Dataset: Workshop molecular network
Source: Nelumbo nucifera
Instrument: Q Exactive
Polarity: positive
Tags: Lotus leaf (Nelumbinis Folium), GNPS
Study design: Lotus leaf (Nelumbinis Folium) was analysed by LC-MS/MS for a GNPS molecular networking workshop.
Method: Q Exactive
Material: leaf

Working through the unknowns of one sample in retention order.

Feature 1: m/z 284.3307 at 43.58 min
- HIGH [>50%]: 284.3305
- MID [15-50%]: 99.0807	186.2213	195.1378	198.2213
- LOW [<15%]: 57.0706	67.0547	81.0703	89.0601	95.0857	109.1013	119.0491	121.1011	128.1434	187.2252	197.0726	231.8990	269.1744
Best ion formula, uncertain: C19H42N+.

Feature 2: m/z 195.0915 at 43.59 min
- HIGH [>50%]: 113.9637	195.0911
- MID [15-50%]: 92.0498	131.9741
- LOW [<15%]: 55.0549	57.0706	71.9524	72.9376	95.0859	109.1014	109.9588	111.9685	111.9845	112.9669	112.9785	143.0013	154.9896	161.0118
Reads as inorganic or metal-containing ion. Confidence 0.80.

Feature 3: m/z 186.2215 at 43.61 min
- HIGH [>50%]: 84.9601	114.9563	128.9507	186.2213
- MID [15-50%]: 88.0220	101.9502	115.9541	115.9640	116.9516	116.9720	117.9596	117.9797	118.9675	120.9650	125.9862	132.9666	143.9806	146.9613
Reads as inorganic or metal-containing ion. Confidence 0.80.

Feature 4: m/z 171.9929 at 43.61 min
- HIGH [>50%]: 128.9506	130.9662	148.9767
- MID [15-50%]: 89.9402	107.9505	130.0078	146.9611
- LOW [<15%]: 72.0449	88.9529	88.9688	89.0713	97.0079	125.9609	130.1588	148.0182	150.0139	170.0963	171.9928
Reads as inorganic or metal-containing ion. Confidence 0.65.

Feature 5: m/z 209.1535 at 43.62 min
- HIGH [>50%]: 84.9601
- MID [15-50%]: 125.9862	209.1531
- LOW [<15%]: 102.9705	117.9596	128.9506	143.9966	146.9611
Best ion formula, uncertain: C13H21O2+. The call may need more than this one scan. Some main peaks are unassigned, so the spectrum may be mixed.

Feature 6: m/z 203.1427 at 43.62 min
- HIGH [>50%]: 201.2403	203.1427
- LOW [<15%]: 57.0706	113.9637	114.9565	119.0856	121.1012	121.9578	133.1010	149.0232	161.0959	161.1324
Best ion formula, uncertain: C14H19O+. Possibly formed in the source.

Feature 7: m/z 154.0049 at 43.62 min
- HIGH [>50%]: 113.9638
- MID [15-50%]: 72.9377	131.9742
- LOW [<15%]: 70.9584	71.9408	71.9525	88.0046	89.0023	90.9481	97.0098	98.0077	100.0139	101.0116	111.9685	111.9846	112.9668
Reads as inorganic or metal-containing ion. Confidence 0.80.

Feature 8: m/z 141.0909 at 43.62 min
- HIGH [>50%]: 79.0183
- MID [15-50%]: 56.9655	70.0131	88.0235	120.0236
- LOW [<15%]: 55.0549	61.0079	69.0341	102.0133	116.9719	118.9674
Ion C8H13O2+, likely [M+H]+ of C8H12O2; structure open. Some main peaks are unassigned, so the spectrum may be mixed.

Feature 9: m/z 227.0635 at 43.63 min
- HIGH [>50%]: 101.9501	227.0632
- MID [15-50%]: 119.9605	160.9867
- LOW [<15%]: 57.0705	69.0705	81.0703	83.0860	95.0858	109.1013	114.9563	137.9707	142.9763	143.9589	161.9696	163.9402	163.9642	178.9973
No confident formula. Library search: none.

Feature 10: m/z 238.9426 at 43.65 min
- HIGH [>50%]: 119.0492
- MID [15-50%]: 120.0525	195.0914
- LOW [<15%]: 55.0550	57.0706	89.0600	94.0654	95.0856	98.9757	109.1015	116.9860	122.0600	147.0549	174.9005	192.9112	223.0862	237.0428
No confident formula. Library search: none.

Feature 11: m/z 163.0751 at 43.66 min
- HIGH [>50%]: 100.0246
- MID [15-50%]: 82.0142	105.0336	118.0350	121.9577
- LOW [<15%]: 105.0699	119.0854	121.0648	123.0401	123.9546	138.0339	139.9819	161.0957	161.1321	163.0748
Best ion formula, uncertain: C10H11O2+. Some main peaks are unassigned, so the spectrum may be mixed.

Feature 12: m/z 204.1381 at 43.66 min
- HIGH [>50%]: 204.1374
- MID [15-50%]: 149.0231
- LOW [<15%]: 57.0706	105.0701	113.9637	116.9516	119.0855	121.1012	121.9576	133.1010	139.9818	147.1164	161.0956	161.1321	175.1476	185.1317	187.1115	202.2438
Best ion formula, uncertain: C13H18NO+.

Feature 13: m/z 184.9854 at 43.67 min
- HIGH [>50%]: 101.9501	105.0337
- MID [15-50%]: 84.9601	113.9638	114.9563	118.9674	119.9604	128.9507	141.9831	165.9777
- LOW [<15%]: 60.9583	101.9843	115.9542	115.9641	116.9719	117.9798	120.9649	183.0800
Reads as inorganic or metal-containing ion. Confidence 0.80.

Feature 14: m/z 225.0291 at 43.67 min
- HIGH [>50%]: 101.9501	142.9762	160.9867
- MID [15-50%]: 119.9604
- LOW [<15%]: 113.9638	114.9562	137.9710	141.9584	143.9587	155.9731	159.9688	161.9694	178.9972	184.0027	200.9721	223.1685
Reads as inorganic or metal-containing ion. Confidence 0.80.

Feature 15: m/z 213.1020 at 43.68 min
- HIGH [>50%]: 94.0654 [C6H8N+ from *Nc1ccccc1]	119.0603 [C7H7N2+ (loss of C6H6O)]
- MID [15-50%]: 128.9506	195.0914 [C13H11N2+ (loss of H2O)]
- LOW [<15%]: 95.0686	120.0638	141.0003	149.9606	158.0267	196.0945
[M+H]+ of C13H12N2O, probably 1,3-Diphenylurea, O=C(Nc1ccccc1)Nc1ccccc1. Class: Benzene and substituted derivatives. Confidence 0.73.
Chance of each structure for C13H12N2O [M+H]+: 1,3-Diphenylurea, O=C(Nc1ccccc1)Nc1ccccc1, p=0.73; something else, p=0.27
